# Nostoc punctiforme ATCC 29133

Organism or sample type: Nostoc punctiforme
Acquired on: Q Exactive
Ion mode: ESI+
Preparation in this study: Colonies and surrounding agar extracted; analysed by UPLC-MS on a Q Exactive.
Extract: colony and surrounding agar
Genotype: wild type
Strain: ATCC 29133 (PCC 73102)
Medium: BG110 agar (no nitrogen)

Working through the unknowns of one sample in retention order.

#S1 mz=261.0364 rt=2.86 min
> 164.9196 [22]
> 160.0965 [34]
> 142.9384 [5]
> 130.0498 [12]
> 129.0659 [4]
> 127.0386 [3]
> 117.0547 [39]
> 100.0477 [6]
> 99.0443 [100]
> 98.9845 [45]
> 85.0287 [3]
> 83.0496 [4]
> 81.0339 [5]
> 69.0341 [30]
Small ions: 130.0498 C5H8NO3+, 117.0547 C5H9O3+, 99.0443 C5H7O2+, 69.0341 C4H5O+. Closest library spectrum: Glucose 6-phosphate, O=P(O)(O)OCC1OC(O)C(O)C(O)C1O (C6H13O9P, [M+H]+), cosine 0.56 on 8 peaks; too weak to name it.

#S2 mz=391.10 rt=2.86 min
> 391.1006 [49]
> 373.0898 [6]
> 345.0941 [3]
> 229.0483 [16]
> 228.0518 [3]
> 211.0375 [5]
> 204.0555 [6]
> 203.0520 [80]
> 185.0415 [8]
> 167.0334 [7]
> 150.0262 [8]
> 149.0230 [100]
Unknown.

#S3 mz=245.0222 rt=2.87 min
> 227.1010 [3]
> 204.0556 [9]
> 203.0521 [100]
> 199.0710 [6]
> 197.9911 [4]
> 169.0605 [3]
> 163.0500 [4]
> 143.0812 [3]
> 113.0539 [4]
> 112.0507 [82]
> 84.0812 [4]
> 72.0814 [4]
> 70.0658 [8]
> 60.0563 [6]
Small ions: 70.0658 C4H8N+.
